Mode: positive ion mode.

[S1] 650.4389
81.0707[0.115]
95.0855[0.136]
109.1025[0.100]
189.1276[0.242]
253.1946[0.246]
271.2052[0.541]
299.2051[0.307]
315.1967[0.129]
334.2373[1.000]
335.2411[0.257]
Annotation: Low-mass fragments fit 95.0855 C7H11+, 81.0707 C6H9+. No formula scored well. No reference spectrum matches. Retention 282 s.

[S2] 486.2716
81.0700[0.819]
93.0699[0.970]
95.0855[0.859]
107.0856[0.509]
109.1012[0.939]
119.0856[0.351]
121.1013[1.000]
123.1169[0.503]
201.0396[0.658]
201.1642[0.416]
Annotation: Low-mass fragments fit 123.1169 C9H15+, 119.0856 C9H11+, 109.1012 C8H13+, 107.0856 C8H11+, 95.0855 C7H11+, 93.0699 C7H9+, 81.0700 C6H9+. Formula candidates: C24H40NO9+ (score 0.25, explains 100%). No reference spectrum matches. Retention 285 s.

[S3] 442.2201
70.0654[0.138] = C4H8N+
72.0810[0.150] = C4H10N+
86.0965[0.521] = C5H12N+
104.1070[0.982] = C5H14NO+
105.1104[0.065]
120.0809[0.142] = C8H10N+
136.0760[0.108] = C8H10NO+
184.0735[1.000] = C5H15NO4P+
185.0772[0.067]
442.2201[0.156] = C18H37NO9P+ precursor
Annotation: Tentatively the lipid LPC 10:1;O2 (C18H36NO9P, [M+H]+). Estimated probability 0.85. Retention 166 s.

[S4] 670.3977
126.0221[1.000] = C2H8NO3S+
159.1169[0.089] = C12H15+
161.1325[0.068] = C12H17+
208.0638[0.048] = C7H14NO4S+
319.2418[0.065] = C24H31+
337.2522[0.143] = C24H33O+
355.2632[0.087] = C24H35O2+
462.2673[0.139]
480.2784[0.182] = C26H42NO5S+ (C9H18O4 lost)
481.2811[0.064]
Annotation: Ion formula probably C35H60NO9S+. Estimated probability 0.72. Retention 269 s.

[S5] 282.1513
107.0493[0.080] = C7H7O+ (C8H17NOS lost)
151.0390[0.140]
176.1070[0.105] = C11H14NO+ (C4H10OS lost)
192.1385[0.102] = C12H18NO+ (C3H6OS lost)
193.0861[0.149]
205.0861[0.182]
216.1385[0.089] = C14H18NO+ (CH6OS lost)
234.1487[1.000] = C14H20NO2+ (CH4S lost)
235.1519[0.191]
247.1323[0.107]
Annotation: Ion formula probably C15H24NO2S+. Estimated probability 0.78. Retention 206 s.

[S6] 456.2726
60.0813[0.040] = C3H10N+
86.0965[0.275] = C5H12N+
104.1070[0.952] = C5H14NO+
105.1104[0.054]
125.0000[0.055] = C2H6O4P+
184.0736[1.000] = C5H15NO4P+
185.0775[0.062]
197.0810[0.040]
438.2626[0.064] = C20H41NO7P+ (H2O lost)
456.2727[0.199] = C20H43NO8P+ precursor
Annotation: Tentatively the lipid LPC 12:0;O (C20H42NO8P, [M+H]+). Estimated probability 0.78. Retention 196 s.

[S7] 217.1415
55.0547[0.210] = C4H7+ (C7H14O4 lost)
83.0857[0.347] = C6H11+ (C5H10O4 lost)
93.0699[0.187] = C7H9+ (C4H12O4 lost)
97.1012[0.764] = C7H13+ (C4H8O4 lost)
107.0856[0.418] = C8H11+ (C3H10O4 lost)
125.0963[1.000] = C8H13O+ (C3H8O3 lost)
135.0805[0.219] = C9H11O+ (C2H10O3 lost)
149.1326[0.358]
161.0961[0.892]
203.1280[0.452] = C10H19O4+ (CH2 lost)
Annotation: Tentatively 10-Methoxy-10-oxodecanoic acid, COC(=O)CCCCCCCCC(=O)O or a related isomer (C11H20O4, [M+H]+). Estimated probability 0.53. Retention 276 s.
Chance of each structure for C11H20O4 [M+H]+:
Dimethyl azelate, COC(=O)CCCCCCCC(=O)OC (0.16)
azelaic acid monoethyl ester, CCOC(=O)CCCCCCCC(=O)O (0.07)
10-Methoxy-10-oxodecanoic acid, COC(=O)CCCCCCCCC(=O)O (0.06)
not listed (0.71)

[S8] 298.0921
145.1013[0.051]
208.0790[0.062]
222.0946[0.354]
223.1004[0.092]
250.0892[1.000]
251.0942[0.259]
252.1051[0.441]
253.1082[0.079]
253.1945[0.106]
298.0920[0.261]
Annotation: Mass differences fit CH4S to 250.0892. Formula candidates: C14H20NO2S2+ (score 0.15, explains 79%). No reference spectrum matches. Retention 249 s.

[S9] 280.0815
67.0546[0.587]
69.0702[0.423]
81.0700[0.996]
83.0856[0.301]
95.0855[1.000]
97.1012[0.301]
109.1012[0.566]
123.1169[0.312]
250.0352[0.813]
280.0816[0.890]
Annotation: Formula candidates: C13H14NO6+ (score 0.71, explains 80%); C14H18NOS2+ (score 0.13, explains 93%). The first would be C13H13NO6 as [M+H]+. If C13H14NO6+: main product ions: 250.0352 C11H8NO6+, 95.0855 C7H11+, 81.0700 C6H9+, 69.0702 C5H9+, 67.0546 C5H7+. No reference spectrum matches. Retention 308 s.

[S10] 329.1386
133.0650[0.299] = C9H9O+ (C10H12O4 lost)
137.0599[1.000] = C8H9O2+ (C11H12O3 lost)
138.0633[0.098]
148.0758[0.045]
163.0753[0.053] = C10H11O2+ (C9H10O3 lost)
179.0704[0.040] = C10H11O3+ (C9H10O2 lost)
267.1739[0.060]
285.1842[0.095]
311.1269[0.048] = C19H19O4+ (H2O lost)
313.1784[0.043]
Annotation: C19H21O5+; most likely C19H20O5 as [M+H]+. No structure assigned. Estimated probability 0.87. Retention 224 s.

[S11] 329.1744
95.0855[0.456] = C7H11+
107.0855[0.470] = C8H11+
109.1012[0.697] = C8H13+
147.0805[0.574] = C10H11O+ (C10H14O3 lost)
147.1169[0.667] = C11H15+ (C9H10O4 lost)
157.1011[0.442] = C12H13+ (C8H12O4 lost)
193.1225[0.476] = C12H17O2+ (C8H8O2 lost)
269.1894[0.951]
285.1843[0.698] = C19H25O2+ (CO2 lost)
315.1951[1.000]
Annotation: Ion formula C20H25O4+; adduct and structure open. Estimated probability 0.97. Retention 234 s.

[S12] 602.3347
70.0654[0.153] = C4H8N+
72.0811[0.105] = C4H10N+
86.0965[1.000] = C5H12N+
159.0917[0.165] = C10H11N2+
164.0708[0.087] = C9H10NO2+
256.1654[0.258] = C12H22N3O3+
258.1229[0.133] = C14H16N3O2+
259.1112[0.097] = C19H15O+
276.1337[0.097] = C14H18N3O3+
327.2024[0.139] = C15H27N4O4+
Annotation: C29H44N7O7+; most likely C29H43N7O7 as [M+H]+. No structure assigned. Estimated probability 0.80. Retention 162 s.
Chance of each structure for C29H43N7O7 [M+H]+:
CC(C)CC(NC(=O)C(C)NC(=O)C(C)N)C(=O)NC(C)C(=O)NC(Cc1c[nH]c2ccccc12)C(=O)NC(C)C(=O)O (in silico) (0.17)
not listed (0.83)

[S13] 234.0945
186.0915[0.070] = C12H12NO+ (CH4S lost)
205.1419[0.033]
217.1587[0.517]
218.0639[0.033]
219.0712[1.000] = C12H13NOS+•
220.0746[0.168]
234.0945[0.573] = C13H16NOS+ precursor
Annotation: Ion formula probably C13H16NOS+. The call may need more than this one scan. Estimated probability 0.73. Retention 221 s.

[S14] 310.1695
70.0654[0.174] = C4H8N+
81.0701[0.148] = C6H9+
86.0965[0.200] = C5H12N+
124.0759[0.689] = C7H10NO+ (C6H18O4S lost)
126.0221[1.000] = C2H8NO3S+ (C11H20O2 lost)
130.0653[0.143] = C9H8N+ (C4H20O5S lost)
166.0863[0.254] = C9H12NO2+ (C4H16O3S lost)
228.0478[0.547]
229.0536[0.209]
294.1370[0.167] = C12H24NO5S+ (CH4 lost)
Annotation: Ion formula probably C13H28NO5S+. Another ion of the same compound would help confirm this. Estimated probability 0.60. Retention 164 s.

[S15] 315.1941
81.0700[0.536] = C6H9+
133.1013[0.394] = C10H13+ (C10H14O3 lost)
148.0756[0.466]
159.1168[0.453] = C12H15+ (C8H12O3 lost)
215.1795[0.475] = C16H23+ (C4H4O3 lost)
251.1792[0.513] = C19H23+ (CH2O2 + H2O lost)
253.1948[0.439] = C19H25+ (CH2O3 lost)
297.1845[0.602] = C20H25O2+ (H2O lost)
299.2047[0.805]
315.1949[1.000] = C20H27O3+ precursor
Annotation: Ion formula C20H27O3+; adduct and structure open. Estimated probability 1.00. Retention 190 s.

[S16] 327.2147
67.0545[0.467] = C5H7+
69.0702[0.451] = C5H9+
81.0700[0.869] = C6H9+
93.0699[0.549] = C7H9+
95.0855[0.796] = C7H11+
107.0857[0.451] = C8H11+
109.1012[0.673] = C8H13+
121.1013[0.550]
137.0599[1.000] = C8H9O2+ (C10H22O3 lost)
277.1838[0.722]
Annotation: C18H31O5+; most likely C18H30O5 as [M+H]+. No structure assigned. Estimated probability 0.78. Retention 304 s.

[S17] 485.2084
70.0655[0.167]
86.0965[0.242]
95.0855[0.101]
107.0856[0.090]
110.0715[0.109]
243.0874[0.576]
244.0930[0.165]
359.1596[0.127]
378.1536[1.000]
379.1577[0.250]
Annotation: Low-mass fragments fit 107.0856 C8H11+, 95.0855 C7H11+, 86.0965 C5H12N+, 70.0655 C4H8N+. Possible markers: 86.0965 (leucine or isoleucine immonium), 70.0655 (proline immonium). No formula scored well. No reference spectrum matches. Retention 197 s.

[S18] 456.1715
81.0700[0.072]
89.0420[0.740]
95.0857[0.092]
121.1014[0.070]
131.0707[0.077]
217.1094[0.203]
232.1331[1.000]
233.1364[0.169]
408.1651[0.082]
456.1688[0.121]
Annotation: Low-mass fragments fit 95.0857 C7H11+, 81.0700 C6H9+. No formula scored well. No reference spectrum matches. Retention 224 s.

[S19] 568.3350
60.0812[0.037]
86.0964[0.157] = C5H12N+
104.1070[0.320] = C5H14NO+
124.9999[0.058] = C2H6O4P+
184.0735[1.000] = C5H15NO4P+
185.0771[0.052]
Annotation: Tentatively the lipid LPC 22:6 (C30H50NO7P, [M+H]+). Estimated probability 0.56. Retention 304 s.

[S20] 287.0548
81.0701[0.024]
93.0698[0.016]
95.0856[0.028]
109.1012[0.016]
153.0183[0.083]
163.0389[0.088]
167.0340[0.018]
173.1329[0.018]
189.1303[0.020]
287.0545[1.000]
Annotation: Ion formula C15H11O6+; adduct and structure open. Retention 204 s.

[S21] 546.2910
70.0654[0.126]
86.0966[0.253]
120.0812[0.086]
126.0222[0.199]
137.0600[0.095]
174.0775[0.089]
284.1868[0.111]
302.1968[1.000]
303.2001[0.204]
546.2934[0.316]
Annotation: Low-mass fragments fit 120.0812 C8H10N+, 86.0966 C5H12N+, 70.0654 C4H8N+. Possible markers: 86.0966 (leucine or isoleucine immonium). No formula scored well. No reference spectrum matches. Retention 200 s.

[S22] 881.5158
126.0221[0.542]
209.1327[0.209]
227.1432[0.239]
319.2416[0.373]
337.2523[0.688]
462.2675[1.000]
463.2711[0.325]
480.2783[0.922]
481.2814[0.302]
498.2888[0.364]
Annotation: No formula scored well. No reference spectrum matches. Retention 210 s.

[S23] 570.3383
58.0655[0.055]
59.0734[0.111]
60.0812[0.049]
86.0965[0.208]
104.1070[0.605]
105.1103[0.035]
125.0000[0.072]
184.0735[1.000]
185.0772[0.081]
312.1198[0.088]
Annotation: Low-mass fragments fit 104.1070 C5H14NO+, 86.0965 C5H12N+, 58.0655 C3H8N+. Possible markers: 104.1070 (choline). No formula scored well. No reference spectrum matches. Retention 302 s.

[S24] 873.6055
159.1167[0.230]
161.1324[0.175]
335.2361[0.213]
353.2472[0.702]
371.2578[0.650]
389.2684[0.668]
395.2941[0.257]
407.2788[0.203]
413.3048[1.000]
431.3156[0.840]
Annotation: Low-mass fragments fit 161.1324 C12H17+, 159.1167 C12H15+. No formula scored well. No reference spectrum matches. Retention 245 s.

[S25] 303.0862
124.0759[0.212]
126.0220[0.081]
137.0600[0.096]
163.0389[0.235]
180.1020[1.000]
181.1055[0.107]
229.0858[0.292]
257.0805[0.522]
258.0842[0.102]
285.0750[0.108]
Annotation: Ion formula C16H15O6+; adduct and structure open. Much of the strong signal is not assigned to this ion. Retention 170 s.

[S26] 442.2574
60.0812[0.044] = C3H10N+
86.0965[0.204] = C5H12N+
104.1070[0.944] = C5H14NO+
105.1104[0.054]
125.0000[0.050] = C2H6O4P+
177.0548[0.051] = C10H9O3+
184.0736[1.000] = C5H15NO4P+
185.0772[0.063]
424.2459[0.063] = C19H39NO7P+ (H2O lost)
442.2568[0.215] = C19H41NO8P+ precursor
Annotation: Tentatively the lipid LPC 11:0;O (C19H40NO8P, [M+H]+). Estimated probability 0.61. Retention 178 s.

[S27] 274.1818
81.0700[0.433] = C6H9+ (C8H19NO2S lost)
95.0855[0.462] = C7H11+ (C7H17NO2S lost)
119.0857[0.201] = C9H11+ (C5H17NO2S lost)
133.1013[0.133] = C10H13+ (C4H15NO2S lost)
135.1170[0.193] = C10H15+ (C4H13NO2S lost)
137.1327[1.000] = C10H17+ (C4H11NO2S lost)
151.0755[0.132]
161.1324[0.552] = C12H17+ (C2H11NO2S lost)
179.1431[0.378] = C12H19O+ (C2H9NOS lost)
257.1566[0.160] = C14H25O2S+ (NH3 lost)
Annotation: Ion formula probably C14H28NO2S+. Estimated probability 0.71. Retention 239 s.

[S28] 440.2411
72.0810[0.057] = C4H10N+
86.0965[0.373] = C5H12N+
95.0856[0.060] = C7H11+
104.1070[1.000] = C5H14NO+
105.1104[0.059]
126.0221[0.102]
177.0548[0.201] = C10H9O3+
184.0736[0.976] = C5H15NO4P+
265.1544[0.071] = C12H26O4P+ (C7H13NO4 lost)
440.2430[0.174] = C19H39NO8P+ precursor
Annotation: Tentatively the lipid PC 11:0 (C19H38NO8P, [M+H]+). Estimated probability 0.91. Retention 184 s.

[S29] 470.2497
60.0812[0.041] = C3H10N+
70.0654[0.040]
86.0965[0.281] = C5H12N+
104.1070[0.831] = C5H14NO+
105.1104[0.053]
125.0001[0.045] = C2H6O4P+
184.0736[1.000] = C5H15NO4P+
185.0772[0.055]
452.2401[0.038]
470.2518[0.126] = C20H41NO9P+ precursor
Annotation: Tentatively the lipid LPC 12:1;O2 (C20H40NO9P, [M+H]+). Estimated probability 0.54. Retention 204 s.

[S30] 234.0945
158.0963[0.078] = C11H12N+ (C2H4OS lost)
176.0530[0.072] = C10H10NS+ (C3H6O lost)
186.0914[0.124] = C12H12NO+ (CH4S lost)
188.1071[0.073] = C12H14NO+ (CH2S lost)
191.0764[0.129] = C11H13NS+•
215.1196[0.052]
219.0712[0.508] = C12H13NOS+•
220.0747[0.090]
224.1246[0.069]
234.0945[1.000] = C13H16NOS+ precursor
Annotation: C13H16NOS+; most likely C13H15NOS as [M+H]+. No structure assigned. Estimated probability 0.78. Retention 282 s.
Chance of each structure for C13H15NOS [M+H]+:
3-ethyl-6-methoxy-2-methyl-1H-quinoline-4-thione, CCc1c(C)[nH]c2ccc(OC)cc2c1=S (0.10)
4-(3,4-dimethylthiophen-2-yl)-2-methoxy-3-methylpyridine, COc1nccc(-c2scc(C)c2C)c1C (0.05)
not listed (0.85)

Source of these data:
Organism: Mus musculus
Acquired on: Q-Exactive
Preparation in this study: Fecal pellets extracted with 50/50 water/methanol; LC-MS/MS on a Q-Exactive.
Dose: 4 weeks
Latitude and longitude as deposited: 32.84 N, 117.26 W
Time: collection 4
Treatment: room air control
Extract: 50/50 water/methanol
Genotype: LDLR knockout
Setting: On counter
Medium: high-fat diet
Cage: 12
Material: feces
Title: Mouse Fecal Metabolites
